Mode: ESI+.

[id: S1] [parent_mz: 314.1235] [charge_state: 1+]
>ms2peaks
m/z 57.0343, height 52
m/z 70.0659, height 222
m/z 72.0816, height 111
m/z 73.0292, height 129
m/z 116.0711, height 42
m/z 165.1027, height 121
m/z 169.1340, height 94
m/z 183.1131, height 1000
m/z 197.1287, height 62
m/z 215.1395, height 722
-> Ion formula probably C14H20NO7+. This ion alone may not settle the call. Much of the strong signal is not assigned to this ion. Retention 6.4 min.

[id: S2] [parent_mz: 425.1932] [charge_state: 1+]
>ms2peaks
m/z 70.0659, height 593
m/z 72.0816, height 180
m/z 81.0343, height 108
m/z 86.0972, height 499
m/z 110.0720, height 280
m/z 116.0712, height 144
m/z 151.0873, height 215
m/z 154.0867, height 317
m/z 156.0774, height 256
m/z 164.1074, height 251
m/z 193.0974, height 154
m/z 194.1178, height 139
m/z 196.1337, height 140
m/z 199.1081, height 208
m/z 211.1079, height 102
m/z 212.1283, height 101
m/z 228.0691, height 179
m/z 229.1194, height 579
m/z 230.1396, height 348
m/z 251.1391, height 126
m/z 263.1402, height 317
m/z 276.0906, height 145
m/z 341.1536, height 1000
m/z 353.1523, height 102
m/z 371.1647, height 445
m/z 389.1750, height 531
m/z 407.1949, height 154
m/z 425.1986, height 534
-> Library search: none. Formula candidates: C21H25N6O4+ 0.12. Neutral losses: 2 H2O to 389.1750. Low-mass fragments fit 164.1074 C10H14NO+, 156.0774 C6H10N3O2+, 154.0867 C8H12NO2+, 151.0873 C8H11N2O+, 116.0712 C5H10NO2+, 110.0720 C5H8N3+, 86.0972 C5H12N+, 81.0343 C5H5O+, 72.0816 C4H10N+, 70.0659 C4H8N+. Retention 6.4 min.

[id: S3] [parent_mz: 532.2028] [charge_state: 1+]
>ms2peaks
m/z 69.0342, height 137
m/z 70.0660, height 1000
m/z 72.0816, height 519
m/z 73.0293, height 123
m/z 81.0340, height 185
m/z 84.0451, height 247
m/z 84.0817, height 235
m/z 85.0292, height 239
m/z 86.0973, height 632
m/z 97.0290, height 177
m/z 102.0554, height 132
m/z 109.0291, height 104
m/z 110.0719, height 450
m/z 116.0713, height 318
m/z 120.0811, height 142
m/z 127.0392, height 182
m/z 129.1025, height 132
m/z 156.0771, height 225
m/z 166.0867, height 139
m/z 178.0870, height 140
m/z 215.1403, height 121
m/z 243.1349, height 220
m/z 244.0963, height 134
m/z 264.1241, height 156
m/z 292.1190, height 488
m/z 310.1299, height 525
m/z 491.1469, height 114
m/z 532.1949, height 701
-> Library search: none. No formula scored well. Low-mass fragments fit 156.0771 C6H10N3O2+, 129.1025 C6H13N2O+, 127.0392 C6H7O3+, 120.0811 C8H10N+, 116.0713 C5H10NO2+, 110.0719 C5H8N3+, 109.0291 C6H5O2+, 102.0554 C4H8NO2+, 97.0290 C5H5O2+, 86.0973 C5H12N+, 85.0292 C4H5O2+, 84.0817 C5H10N+, 84.0451 C4H6NO+, 81.0340 C5H5O+, 73.0293 C3H5O2+, 72.0816 C4H10N+, 70.0660 C4H8N+, 69.0342 C4H5O+. Retention 6.4 min.

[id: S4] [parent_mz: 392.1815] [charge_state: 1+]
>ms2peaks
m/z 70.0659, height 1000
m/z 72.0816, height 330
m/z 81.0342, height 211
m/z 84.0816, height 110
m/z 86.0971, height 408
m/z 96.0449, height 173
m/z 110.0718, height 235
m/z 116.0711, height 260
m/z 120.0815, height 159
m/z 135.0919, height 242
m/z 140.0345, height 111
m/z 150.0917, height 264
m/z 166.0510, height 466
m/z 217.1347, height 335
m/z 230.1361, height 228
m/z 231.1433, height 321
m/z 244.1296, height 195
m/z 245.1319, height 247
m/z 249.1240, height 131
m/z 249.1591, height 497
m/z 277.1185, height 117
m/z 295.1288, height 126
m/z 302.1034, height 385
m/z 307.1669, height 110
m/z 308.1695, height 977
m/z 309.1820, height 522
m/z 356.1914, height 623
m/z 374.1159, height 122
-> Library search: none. No formula scored well. Low-mass fragments fit 150.0917 C9H12NO+, 140.0345 C6H6NO3+, 135.0919 C8H11N2+, 120.0815 C8H10N+, 116.0711 C5H10NO2+, 110.0718 C5H8N3+, 96.0449 C5H6NO+, 86.0971 C5H12N+, 84.0816 C5H10N+, 81.0342 C5H5O+, 72.0816 C4H10N+, 70.0659 C4H8N+. Retention 6.4 min.

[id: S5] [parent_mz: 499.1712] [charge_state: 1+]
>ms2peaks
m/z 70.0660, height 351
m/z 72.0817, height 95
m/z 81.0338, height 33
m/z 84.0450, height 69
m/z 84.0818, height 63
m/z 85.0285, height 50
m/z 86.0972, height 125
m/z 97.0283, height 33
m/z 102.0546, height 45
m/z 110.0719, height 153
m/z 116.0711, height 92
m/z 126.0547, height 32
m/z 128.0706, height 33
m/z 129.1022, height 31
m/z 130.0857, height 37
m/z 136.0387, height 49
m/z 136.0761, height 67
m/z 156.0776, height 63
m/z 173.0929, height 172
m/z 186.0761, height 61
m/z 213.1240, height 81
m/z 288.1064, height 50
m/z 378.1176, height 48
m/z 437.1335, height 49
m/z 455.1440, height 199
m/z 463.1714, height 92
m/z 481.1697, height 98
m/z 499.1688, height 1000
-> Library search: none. No formula scored well. Low-mass fragments fit 173.0929 C7H13N2O3+, 156.0776 C6H10N3O2+, 136.0761 C8H10NO+, 116.0711 C5H10NO2+, 110.0719 C5H8N3+, 86.0972 C5H12N+, 85.0285 C4H5O2+, 84.0818 C5H10N+, 84.0450 C4H6NO+, 81.0338 C5H5O+, 72.0817 C4H10N+, 70.0660 C4H8N+. Retention 6.4 min.

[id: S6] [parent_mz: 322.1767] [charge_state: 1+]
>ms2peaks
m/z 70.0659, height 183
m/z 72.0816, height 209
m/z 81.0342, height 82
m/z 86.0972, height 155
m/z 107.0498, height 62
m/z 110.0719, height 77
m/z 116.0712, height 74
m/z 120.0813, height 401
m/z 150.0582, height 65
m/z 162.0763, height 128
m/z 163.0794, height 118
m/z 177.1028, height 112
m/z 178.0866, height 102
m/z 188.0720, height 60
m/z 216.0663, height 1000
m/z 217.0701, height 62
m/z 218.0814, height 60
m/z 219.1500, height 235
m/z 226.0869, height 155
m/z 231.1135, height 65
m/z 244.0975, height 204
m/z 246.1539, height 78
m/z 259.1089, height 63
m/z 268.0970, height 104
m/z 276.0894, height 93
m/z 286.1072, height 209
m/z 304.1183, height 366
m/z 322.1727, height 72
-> Ion formula probably C16H24N3O4+. This ion alone may not settle the call. Retention 6.4 min.
Peak formulas, by exact mass: m/z 259.1089 C14H15N2O3+ loss of C2H9NO | m/z 244.0975 C14H14NO3+ loss of C2H10N2O | m/z 231.1135 C13H15N2O2+ loss of C3H9NO2 | m/z 226.0869 C14H12NO2+ loss of C2H12N2O2 | m/z 219.1500 C13H19N2O+ | m/z 218.0814 C12H12NO3+ | m/z 188.0720 C11H10NO2+ | m/z 178.0866 C10H12NO2+ | m/z 177.1028 C10H13N2O+ | m/z 162.0763 C6H12NO4+ | m/z 120.0813 C8H10N+ | m/z 116.0712 C5H10NO2+ | m/z 110.0719 C5H8N3+ | m/z 107.0498 C7H7O+ | m/z 86.0972 C5H12N+ | m/z 81.0342 C5H5O+ | m/z 72.0816 C4H10N+ | m/z 70.0659 C4H8N+

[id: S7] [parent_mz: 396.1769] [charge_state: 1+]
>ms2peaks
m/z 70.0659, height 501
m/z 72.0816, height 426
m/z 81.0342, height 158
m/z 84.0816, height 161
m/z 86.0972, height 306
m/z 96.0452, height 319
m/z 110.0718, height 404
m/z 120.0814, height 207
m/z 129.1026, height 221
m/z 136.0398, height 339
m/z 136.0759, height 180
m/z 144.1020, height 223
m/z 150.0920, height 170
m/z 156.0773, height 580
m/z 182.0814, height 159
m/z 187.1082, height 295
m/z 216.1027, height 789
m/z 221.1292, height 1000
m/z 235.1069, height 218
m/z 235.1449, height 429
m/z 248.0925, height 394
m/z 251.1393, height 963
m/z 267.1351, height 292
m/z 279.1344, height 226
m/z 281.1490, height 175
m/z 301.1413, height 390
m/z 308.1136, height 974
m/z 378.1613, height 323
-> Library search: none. Formula candidates: C18H26N3O7+ 0.11. Neutral losses: C5H7NO3 to 267.1351. Low-mass fragments fit 156.0773 C6H10N3O2+, 150.0920 C9H12NO+, 129.1026 C6H13N2O+, 120.0814 C8H10N+, 110.0718 C5H8N3+, 96.0452 C5H6NO+, 86.0972 C5H12N+, 84.0816 C5H10N+, 81.0342 C5H5O+, 72.0816 C4H10N+, 70.0659 C4H8N+. Retention 6.4 min.

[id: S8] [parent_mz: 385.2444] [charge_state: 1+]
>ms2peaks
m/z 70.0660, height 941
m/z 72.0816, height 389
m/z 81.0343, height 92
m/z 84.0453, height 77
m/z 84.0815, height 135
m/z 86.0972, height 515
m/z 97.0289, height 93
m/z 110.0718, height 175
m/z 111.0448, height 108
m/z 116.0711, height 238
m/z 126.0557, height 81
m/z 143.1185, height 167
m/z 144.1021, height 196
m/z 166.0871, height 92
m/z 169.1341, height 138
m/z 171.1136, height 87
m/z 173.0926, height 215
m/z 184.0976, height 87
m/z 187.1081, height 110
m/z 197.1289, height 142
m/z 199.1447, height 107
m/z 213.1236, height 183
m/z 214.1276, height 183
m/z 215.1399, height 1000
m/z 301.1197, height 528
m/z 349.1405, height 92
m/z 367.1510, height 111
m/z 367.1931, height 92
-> Ion formula probably C18H33N4O5+. This ion alone may not settle the call. Retention 6.4 min.
Peak formulas, by exact mass: m/z 215.1399 C10H19N2O3+ | m/z 213.1236 C10H17N2O3+ | m/z 199.1447 C10H19N2O2+ | m/z 197.1289 C10H17N2O2+ | m/z 187.1081 C8H15N2O3+ | m/z 184.0976 C9H14NO3+ | m/z 173.0926 C7H13N2O3+ | m/z 171.1136 C8H15N2O2+ | m/z 169.1341 C9H17N2O+ | m/z 166.0871 C9H12NO2+ | m/z 144.1021 C7H14NO2+ | m/z 143.1185 C7H15N2O+ | m/z 126.0557 C6H8NO2+ | m/z 116.0711 C5H10NO2+ | m/z 111.0448 C6H7O2+ | m/z 110.0718 C5H8N3+ | m/z 97.0289 C5H5O2+ | m/z 86.0972 C5H12N+ | m/z 84.0815 C5H10N+ | m/z 84.0453 C4H6NO+ | m/z 81.0343 C5H5O+ | m/z 72.0816 C4H10N+ | m/z 70.0660 C4H8N+

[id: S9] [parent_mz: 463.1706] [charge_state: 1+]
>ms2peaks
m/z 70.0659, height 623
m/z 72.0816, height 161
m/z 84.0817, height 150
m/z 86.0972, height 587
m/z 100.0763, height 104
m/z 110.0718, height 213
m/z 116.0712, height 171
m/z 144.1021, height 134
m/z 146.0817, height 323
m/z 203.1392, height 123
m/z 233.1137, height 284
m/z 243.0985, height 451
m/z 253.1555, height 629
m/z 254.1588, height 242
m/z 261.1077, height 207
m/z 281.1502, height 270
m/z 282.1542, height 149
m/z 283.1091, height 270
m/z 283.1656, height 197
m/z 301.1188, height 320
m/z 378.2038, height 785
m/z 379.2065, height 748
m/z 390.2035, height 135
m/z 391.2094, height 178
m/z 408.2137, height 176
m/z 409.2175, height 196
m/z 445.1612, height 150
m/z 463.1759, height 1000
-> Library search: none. No formula scored well. Neutral losses: H2O to 445.1612, C6H10O5 to 301.1188, C6H12O6 to 283.1091. Low-mass fragments fit 146.0817 C6H12NO3+, 116.0712 C5H10NO2+, 110.0718 C5H8N3+, 100.0763 C5H10NO+, 86.0972 C5H12N+, 84.0817 C5H10N+, 72.0816 C4H10N+, 70.0659 C4H8N+. Retention 6.4 min.

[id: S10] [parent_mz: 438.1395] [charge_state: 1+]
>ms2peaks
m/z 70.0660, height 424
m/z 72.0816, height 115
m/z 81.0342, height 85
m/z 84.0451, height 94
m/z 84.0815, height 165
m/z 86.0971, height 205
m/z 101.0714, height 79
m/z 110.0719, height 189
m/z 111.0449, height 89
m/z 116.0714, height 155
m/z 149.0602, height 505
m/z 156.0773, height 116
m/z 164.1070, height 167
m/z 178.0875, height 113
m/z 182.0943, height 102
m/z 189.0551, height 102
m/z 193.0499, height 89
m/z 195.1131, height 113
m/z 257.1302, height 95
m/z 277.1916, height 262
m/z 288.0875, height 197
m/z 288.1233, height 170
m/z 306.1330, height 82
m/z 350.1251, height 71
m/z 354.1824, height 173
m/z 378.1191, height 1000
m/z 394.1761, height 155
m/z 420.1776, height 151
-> Ion formula probably C20H24NO10+. Retention 6.4 min.
Peak formulas, by exact mass: m/z 378.1191 C18H20NO8+ loss of C2H4O2 | m/z 350.1251 C17H20NO7+ loss of C3H4O3 | m/z 288.1233 C16H18NO4+ | m/z 288.0875 C15H14NO5+ | m/z 193.0499 C10H9O4+ | m/z 189.0551 C11H9O3+ | m/z 182.0943 C10H14O3+• | m/z 178.0875 C10H12NO2+ | m/z 164.1070 C10H14NO+ | m/z 149.0602 C9H9O2+ | m/z 116.0714 C5H10NO2+ | m/z 111.0449 C6H7O2+ | m/z 86.0971 C5H12N+ | m/z 84.0815 C5H10N+ | m/z 84.0451 C4H6NO+ | m/z 81.0342 C5H5O+ | m/z 72.0816 C4H10N+ | m/z 70.0660 C4H8N+

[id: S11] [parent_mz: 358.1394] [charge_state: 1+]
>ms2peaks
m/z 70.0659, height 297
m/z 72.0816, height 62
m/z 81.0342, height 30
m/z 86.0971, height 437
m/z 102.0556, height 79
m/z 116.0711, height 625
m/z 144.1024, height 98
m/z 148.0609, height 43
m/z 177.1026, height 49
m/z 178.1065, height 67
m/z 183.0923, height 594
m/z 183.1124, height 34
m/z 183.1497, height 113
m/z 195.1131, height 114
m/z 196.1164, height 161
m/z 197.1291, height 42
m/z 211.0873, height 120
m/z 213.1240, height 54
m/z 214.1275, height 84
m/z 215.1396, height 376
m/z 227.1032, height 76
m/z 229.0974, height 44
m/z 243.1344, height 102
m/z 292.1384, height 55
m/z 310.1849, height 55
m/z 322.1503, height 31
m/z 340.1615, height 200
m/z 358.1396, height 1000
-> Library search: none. No formula scored well. Low-mass fragments fit 144.1024 C7H14NO2+, 116.0711 C5H10NO2+, 102.0556 C4H8NO2+, 86.0971 C5H12N+, 72.0816 C4H10N+, 70.0659 C4H8N+. Retention 6.4 min.

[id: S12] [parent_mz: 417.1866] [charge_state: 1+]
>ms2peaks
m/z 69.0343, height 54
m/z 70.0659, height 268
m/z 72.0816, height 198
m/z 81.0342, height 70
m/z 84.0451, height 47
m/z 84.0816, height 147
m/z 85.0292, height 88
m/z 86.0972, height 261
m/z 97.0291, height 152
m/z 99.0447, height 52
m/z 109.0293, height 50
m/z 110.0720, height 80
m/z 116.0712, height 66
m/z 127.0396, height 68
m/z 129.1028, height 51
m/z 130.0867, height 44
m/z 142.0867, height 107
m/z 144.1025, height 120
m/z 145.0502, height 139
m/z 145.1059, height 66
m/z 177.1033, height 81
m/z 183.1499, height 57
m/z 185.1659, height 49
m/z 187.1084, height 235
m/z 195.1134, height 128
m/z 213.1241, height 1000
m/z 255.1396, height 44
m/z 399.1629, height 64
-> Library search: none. Formula candidates: C18H29N2O9+ 0.57. Assuming C18H29N2O9+: main product ions: 255.1396 C17H19O2+, 213.1241 C10H17N2O3+, 195.1134 C10H15N2O2+, 187.1084 C8H15N2O3+, 185.1659 C10H21N2O+, 183.1499 C10H19N2O+, 177.1033 C10H13N2O+, 145.0502 C6H9O4+, 144.1025 C7H14NO2+, 142.0867 C7H12NO2+, 130.0867 C6H12NO2+, 129.1028 C6H13N2O+, 127.0396 C6H7O3+, 116.0712 C5H10NO2+, 109.0293 C6H5O2+, 99.0447 C5H7O2+, 97.0291 C5H5O2+, 86.0972 C5H12N+, 85.0292 C4H5O2+, 84.0816 C5H10N+, 84.0451 C4H6NO+, 81.0342 C5H5O+, 72.0816 C4H10N+, 70.0659 C4H8N+, 69.0343 C4H5O+. Retention 6.4 min.

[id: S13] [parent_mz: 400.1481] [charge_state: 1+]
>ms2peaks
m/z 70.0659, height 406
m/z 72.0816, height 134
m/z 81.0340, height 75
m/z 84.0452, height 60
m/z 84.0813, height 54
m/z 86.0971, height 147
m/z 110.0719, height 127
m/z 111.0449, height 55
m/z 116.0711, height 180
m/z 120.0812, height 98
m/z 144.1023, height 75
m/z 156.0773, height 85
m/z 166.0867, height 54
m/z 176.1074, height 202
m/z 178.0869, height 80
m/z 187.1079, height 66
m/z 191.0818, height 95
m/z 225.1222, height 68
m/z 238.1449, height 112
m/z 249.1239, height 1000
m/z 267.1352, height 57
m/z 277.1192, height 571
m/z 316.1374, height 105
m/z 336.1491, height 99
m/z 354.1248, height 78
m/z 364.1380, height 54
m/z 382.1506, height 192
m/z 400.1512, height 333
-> Ion formula probably C18H23N3NaO6+. This ion alone may not settle the call. Retention 6.4 min.
Peak formulas, by exact mass: m/z 400.1512 precursor | m/z 277.1192 C14H17N2O4+ | m/z 267.1352 C13H19N2O4+ | m/z 249.1239 C13H17N2O3+ | m/z 238.1449 C13H20NO3+ | m/z 225.1222 C9H18N2NaO3+ | m/z 191.0818 C10H11N2O2+ | m/z 187.1079 C8H15N2O3+ | m/z 178.0869 C10H12NO2+ | m/z 176.1074 C11H14NO+ | m/z 166.0867 C9H12NO2+ | m/z 156.0773 C6H10N3O2+ | m/z 144.1023 C7H14NO2+ | m/z 120.0812 C8H10N+ | m/z 116.0711 C5H10NO2+ | m/z 111.0449 C6H7O2+ | m/z 110.0719 C5H8N3+ | m/z 86.0971 C5H12N+ | m/z 84.0813 C5H10N+ | m/z 84.0452 C4H6NO+ | m/z 81.0340 C5H5O+ | m/z 72.0816 C4H10N+ | m/z 70.0659 C4H8N+

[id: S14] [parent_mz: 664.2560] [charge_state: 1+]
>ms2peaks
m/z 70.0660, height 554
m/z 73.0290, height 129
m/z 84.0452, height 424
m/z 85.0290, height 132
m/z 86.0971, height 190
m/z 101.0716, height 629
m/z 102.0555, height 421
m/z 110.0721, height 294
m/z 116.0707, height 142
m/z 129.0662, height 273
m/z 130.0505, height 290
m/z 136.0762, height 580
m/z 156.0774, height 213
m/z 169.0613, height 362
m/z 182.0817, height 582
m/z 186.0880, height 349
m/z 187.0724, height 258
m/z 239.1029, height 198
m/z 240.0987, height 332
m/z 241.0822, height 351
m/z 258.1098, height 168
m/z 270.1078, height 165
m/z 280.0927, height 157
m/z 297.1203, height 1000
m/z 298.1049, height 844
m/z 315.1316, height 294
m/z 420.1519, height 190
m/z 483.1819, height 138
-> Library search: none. Formula candidates: C27H42N3O16+ 0.16. Low-mass fragments fit 169.0613 C7H9N2O3+, 156.0774 C6H10N3O2+, 136.0762 C8H10NO+, 130.0505 C5H8NO3+, 129.0662 C5H9N2O2+, 116.0707 C5H10NO2+, 110.0721 C5H8N3+, 102.0555 C4H8NO2+, 101.0716 C4H9N2O+, 86.0971 C5H12N+, 85.0290 C4H5O2+, 84.0452 C4H6NO+, 73.0290 C3H5O2+, 70.0660 C4H8N+. Retention 6.4 min.

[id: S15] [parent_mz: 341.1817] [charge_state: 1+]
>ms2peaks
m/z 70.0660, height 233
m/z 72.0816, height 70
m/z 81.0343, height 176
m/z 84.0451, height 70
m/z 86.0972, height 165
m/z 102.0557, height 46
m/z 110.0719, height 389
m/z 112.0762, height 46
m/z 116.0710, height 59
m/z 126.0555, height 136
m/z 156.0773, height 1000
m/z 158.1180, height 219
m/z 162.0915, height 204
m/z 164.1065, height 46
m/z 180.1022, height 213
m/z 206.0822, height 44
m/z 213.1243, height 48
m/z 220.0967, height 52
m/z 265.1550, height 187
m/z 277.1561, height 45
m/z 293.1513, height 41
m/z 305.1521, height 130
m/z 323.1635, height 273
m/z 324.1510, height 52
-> Ion formula probably C15H25N4O5+. Retention 6.4 min.
Peak formulas, by exact mass: m/z 265.1550 C14H21N2O3+ loss of CH4N2O2 | m/z 213.1243 C10H17N2O3+ | m/z 206.0822 C11H12NO3+ | m/z 180.1022 C10H14NO2+ | m/z 162.0915 C10H12NO+ | m/z 158.1180 C8H16NO2+ | m/z 156.0773 C6H10N3O2+ | m/z 126.0555 C6H8NO2+ | m/z 116.0710 C5H10NO2+ | m/z 110.0719 C5H8N3+ | m/z 102.0557 C4H8NO2+ | m/z 86.0972 C5H12N+ | m/z 84.0451 C4H6NO+ | m/z 81.0343 C5H5O+ | m/z 72.0816 C4H10N+ | m/z 70.0660 C4H8N+

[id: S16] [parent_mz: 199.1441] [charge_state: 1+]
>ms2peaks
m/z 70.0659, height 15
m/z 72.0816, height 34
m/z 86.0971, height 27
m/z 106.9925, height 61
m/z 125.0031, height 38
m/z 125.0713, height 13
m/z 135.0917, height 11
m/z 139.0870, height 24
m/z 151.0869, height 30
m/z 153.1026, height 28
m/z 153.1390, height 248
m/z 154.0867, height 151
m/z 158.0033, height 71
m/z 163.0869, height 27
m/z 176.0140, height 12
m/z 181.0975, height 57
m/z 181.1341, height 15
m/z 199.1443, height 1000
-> C10H19N2O2+; most likely C10H18N2O2 as [M+H]+. No structure assigned. Retention 6.4 min.
Peak formulas, by exact mass: m/z 199.1443 precursor | m/z 181.1341 C10H17N2O+ loss of H2O | m/z 154.0867 C8H12NO2+ loss of C2H7N | m/z 153.1390 C9H17N2+ loss of CH2O2 | m/z 153.1026 C8H13N2O+ loss of C2H6O | m/z 151.0869 C8H11N2O+ loss of C2H8O | m/z 139.0870 C7H11N2O+ loss of C3H8O | m/z 135.0917 C8H11N2+ loss of C2H8O2 | m/z 125.0713 C6H9N2O+ loss of C4H10O | m/z 86.0971 C5H12N+ | m/z 72.0816 C4H10N+ | m/z 70.0659 C4H8N+

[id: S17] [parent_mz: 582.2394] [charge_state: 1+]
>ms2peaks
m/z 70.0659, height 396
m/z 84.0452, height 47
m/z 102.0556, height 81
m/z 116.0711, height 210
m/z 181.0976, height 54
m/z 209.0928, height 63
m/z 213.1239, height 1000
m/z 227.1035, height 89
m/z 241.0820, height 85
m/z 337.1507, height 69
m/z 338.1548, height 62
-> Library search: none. No formula scored well. Low-mass fragments fit 116.0711 C5H10NO2+, 102.0556 C4H8NO2+, 70.0659 C4H8N+. Retention 6.4 min.

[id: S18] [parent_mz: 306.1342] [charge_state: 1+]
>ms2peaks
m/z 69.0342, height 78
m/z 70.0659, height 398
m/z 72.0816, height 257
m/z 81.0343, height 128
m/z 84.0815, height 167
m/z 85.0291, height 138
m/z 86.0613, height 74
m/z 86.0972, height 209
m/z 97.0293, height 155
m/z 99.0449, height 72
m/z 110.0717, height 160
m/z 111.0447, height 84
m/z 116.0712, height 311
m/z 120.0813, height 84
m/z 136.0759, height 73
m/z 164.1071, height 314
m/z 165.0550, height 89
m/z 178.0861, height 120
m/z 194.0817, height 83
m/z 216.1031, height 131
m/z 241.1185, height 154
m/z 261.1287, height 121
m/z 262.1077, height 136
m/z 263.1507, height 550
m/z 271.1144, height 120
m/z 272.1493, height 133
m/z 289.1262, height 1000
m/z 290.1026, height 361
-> Ion formula probably C16H20NO5+. A better scan would help confirm this. Retention 6.4 min.
Peak formulas, by exact mass: m/z 290.1026 C15H16NO5+ loss of CH4 | m/z 262.1077 C14H16NO4+ loss of C2H4O | m/z 216.1031 C13H14NO2+ loss of C3H6O3 | m/z 194.0817 C10H12NO3+ | m/z 178.0861 C10H12NO2+ | m/z 165.0550 C9H9O3+ | m/z 164.1071 C10H14NO+ | m/z 136.0759 C8H10NO+ | m/z 120.0813 C8H10N+ | m/z 116.0712 C5H10NO2+ | m/z 111.0447 C6H7O2+ | m/z 99.0449 C5H7O2+ | m/z 97.0293 C5H5O2+ | m/z 86.0972 C5H12N+ | m/z 86.0613 C4H8NO+ | m/z 85.0291 C4H5O2+ | m/z 84.0815 C5H10N+ | m/z 81.0343 C5H5O+ | m/z 72.0816 C4H10N+ | m/z 70.0659 C4H8N+ | m/z 69.0342 C4H5O+

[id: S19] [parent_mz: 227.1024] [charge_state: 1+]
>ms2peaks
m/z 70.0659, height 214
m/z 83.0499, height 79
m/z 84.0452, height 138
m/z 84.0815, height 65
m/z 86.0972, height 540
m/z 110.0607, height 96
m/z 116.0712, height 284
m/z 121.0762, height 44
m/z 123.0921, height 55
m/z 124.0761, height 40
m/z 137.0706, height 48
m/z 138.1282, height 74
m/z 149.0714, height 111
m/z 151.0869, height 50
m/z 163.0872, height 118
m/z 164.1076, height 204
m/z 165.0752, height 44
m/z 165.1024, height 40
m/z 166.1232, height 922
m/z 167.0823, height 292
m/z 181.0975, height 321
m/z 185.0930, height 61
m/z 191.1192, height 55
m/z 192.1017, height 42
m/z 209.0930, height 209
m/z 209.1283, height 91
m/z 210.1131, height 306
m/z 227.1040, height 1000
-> C10H15N2O4+; most likely C10H14N2O4 as [M+H]+. No structure assigned. Likely class: Carboxylic acids and derivatives. Retention 6.4 min.
Peak formulas, by exact mass: m/z 227.1040 precursor | m/z 209.0930 C10H13N2O3+ loss of H2O | m/z 185.0930 C8H13N2O3+ loss of C2H2O | m/z 181.0975 C9H13N2O2+ loss of CH2O2 | m/z 167.0823 C8H11N2O2+ loss of C2H4O2 | m/z 165.1024 C9H13N2O+ loss of CH2O3 | m/z 163.0872 C9H11N2O+ loss of CH2O2 + H2O | m/z 151.0869 C8H11N2O+ loss of C2H4O3 | m/z 149.0714 C8H9N2O+ loss of C2H6O3 | m/z 137.0706 C7H9N2O+ loss of C3H6O3 | m/z 124.0761 C7H10NO+ | m/z 123.0921 C7H11N2+ | m/z 121.0762 C7H9N2+ | m/z 116.0712 C5H10NO2+ | m/z 110.0607 C6H8NO+ | m/z 86.0972 C5H12N+ | m/z 84.0815 C5H10N+ | m/z 84.0452 C4H6NO+ | m/z 83.0499 C5H7O+ | m/z 70.0659 C4H8N+

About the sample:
Source given for the study: cereal vinegar sediment (food)
MS platform: Q Exactive HF-X
Extract: 80% methanol
Material: cereal vinegar sediment
Method: positive mode, HSS T3, Q Exactive HF-X
Title: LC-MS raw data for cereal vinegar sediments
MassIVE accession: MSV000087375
